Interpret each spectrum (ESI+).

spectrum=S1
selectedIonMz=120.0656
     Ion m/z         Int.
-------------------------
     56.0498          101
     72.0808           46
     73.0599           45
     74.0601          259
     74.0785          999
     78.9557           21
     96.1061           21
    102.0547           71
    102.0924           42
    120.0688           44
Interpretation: The ion is C4H10NO3+. Much of the strong signal is not assigned to this ion. The spectrum may be mixed. tR 9.6 min. CE 40.

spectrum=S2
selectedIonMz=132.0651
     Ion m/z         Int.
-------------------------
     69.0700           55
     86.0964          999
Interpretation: Tentative composition C5H10NO3+. A better scan would help confirm this. Much of the strong signal is not assigned to this ion. tR 9.6 min. CE 40.

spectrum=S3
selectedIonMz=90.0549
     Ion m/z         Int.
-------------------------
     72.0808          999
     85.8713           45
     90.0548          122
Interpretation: The ion is C3H8NO2+. A better scan would help confirm this. Much of the strong signal is not assigned to this ion. tR 9.6 min. CE 40.

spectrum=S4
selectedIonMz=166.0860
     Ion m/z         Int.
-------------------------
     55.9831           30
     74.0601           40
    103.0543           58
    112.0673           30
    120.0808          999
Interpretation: Neutral losses: CH2O2 to 120.0808. Fragments with one fitting formula: 120.0808 C8H10N+, 103.0543 C8H7+. tR 10.0 min. CE 40.

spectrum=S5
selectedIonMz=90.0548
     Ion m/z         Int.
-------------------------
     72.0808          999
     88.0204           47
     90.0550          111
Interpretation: The ion is C3H8NO2+. A better scan would help confirm this. Much of the strong signal is not assigned to this ion. tR 10.0 min. CE 40.

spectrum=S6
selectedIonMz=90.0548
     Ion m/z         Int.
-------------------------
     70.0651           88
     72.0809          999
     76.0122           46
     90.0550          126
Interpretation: The ion is C3H8NO2+. A better scan would help confirm this. Much of the strong signal is not assigned to this ion. tR 9.8 min. CE 40.

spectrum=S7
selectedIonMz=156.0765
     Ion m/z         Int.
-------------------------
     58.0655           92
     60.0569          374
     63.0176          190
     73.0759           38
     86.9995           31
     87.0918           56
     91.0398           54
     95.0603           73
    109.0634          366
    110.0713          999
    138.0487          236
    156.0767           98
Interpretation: Likely histidine, NC(Cc1c[nH]cn1)C(=O)O (C6H9N3O2, [M+H]+). (p = 0.82) The spectrum may be mixed. tR 9.4 min. CE 40.
Chance of each structure for C6H9N3O2 [M+H]+: histidine, NC(Cc1c[nH]cn1)C(=O)O 0.82; something else 0.18

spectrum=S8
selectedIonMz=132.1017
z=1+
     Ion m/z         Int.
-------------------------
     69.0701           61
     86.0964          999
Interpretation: [M+H]+ of C6H13NO2; a weak lead is Isoleucine, CCC(C)C(N)C(=O)O or something close to it. (p = 0.53). tR 9.5 min. CE 40.
Chance of each structure for C6H13NO2 [M+H]+: Isoleucine, CCC(C)C(N)C(=O)O 0.26; Leucine, CC(C)CC(N)C(=O)O 0.09; Norleucine, CCCCC(N)C(=O)O 0.03; something else 0.62

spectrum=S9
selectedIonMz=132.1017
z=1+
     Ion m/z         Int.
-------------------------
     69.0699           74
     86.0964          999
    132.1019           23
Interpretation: [M+H]+ of C6H13NO2; a weak lead is Isoleucine, CCC(C)C(N)C(=O)O or something close to it. (p = 0.53). tR 9.7 min. CE 40.
Chance of each structure for C6H13NO2 [M+H]+: Isoleucine, CCC(C)C(N)C(=O)O 0.26; Leucine, CC(C)CC(N)C(=O)O 0.09; Norleucine, CCCCC(N)C(=O)O 0.03; something else 0.62

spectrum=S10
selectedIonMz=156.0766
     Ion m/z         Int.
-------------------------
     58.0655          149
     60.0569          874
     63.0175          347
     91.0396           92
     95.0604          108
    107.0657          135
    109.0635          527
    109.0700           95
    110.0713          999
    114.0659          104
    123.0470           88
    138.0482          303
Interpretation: Likely histidine, NC(Cc1c[nH]cn1)C(=O)O (C6H9N3O2, [M+H]+). (p = 0.83) The spectrum may be mixed. tR 9.6 min. CE 40.
Chance of each structure for C6H9N3O2 [M+H]+: histidine, NC(Cc1c[nH]cn1)C(=O)O 0.83; something else 0.17

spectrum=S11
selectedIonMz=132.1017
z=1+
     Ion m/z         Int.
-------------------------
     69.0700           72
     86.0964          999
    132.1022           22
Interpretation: C6H14NO2+; most likely C6H13NO2 as [M+H]+. No structure assigned. (p = 0.79). tR 9.9 min. CE 40.
Chance of each structure for C6H13NO2 [M+H]+: Leucine, CC(C)CC(N)C(=O)O 0.34; Isoleucine, CCC(C)C(N)C(=O)O 0.07; something else 0.59

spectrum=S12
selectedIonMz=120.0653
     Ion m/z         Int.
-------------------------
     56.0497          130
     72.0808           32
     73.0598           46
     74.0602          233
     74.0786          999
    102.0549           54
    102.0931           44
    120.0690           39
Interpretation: The ion is C4H10NO3+. Much of the strong signal is not assigned to this ion. The spectrum may be mixed. tR 9.8 min. CE 40.

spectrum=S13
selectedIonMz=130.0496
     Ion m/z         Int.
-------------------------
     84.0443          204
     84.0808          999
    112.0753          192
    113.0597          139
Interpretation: C5H8NO3+; most likely C5H7NO3 as [M+H]+. No structure assigned. tR 9.5 min. CE 40.

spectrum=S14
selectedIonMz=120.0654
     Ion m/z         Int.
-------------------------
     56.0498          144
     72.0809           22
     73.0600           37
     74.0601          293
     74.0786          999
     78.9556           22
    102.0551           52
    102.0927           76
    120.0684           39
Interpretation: The ion is C4H10NO3+. Much of the strong signal is not assigned to this ion. The spectrum may be mixed. tR 9.4 min. CE 40.

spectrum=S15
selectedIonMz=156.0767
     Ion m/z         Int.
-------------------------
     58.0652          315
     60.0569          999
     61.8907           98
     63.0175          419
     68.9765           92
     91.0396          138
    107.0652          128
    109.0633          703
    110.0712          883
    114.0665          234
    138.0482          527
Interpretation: Likely histidine, NC(Cc1c[nH]cn1)C(=O)O (C6H9N3O2, [M+H]+). Likely class: Carboxylic acids and derivatives. (p = 0.83). tR 9.9 min. CE 40.
Chance of each structure for C6H9N3O2 [M+H]+: histidine, NC(Cc1c[nH]cn1)C(=O)O 0.83; something else 0.17

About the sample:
Source: Mus musculus
Acquired on: Thermo Q Exactive Orbitrap
Treatment: arginase inhibitor CB-1158
Dose: 100 mg/kg
Time: 2 hours after treatment
Material: tumor interstitial fluid (pancreatic ductal adenocarcinoma)
Run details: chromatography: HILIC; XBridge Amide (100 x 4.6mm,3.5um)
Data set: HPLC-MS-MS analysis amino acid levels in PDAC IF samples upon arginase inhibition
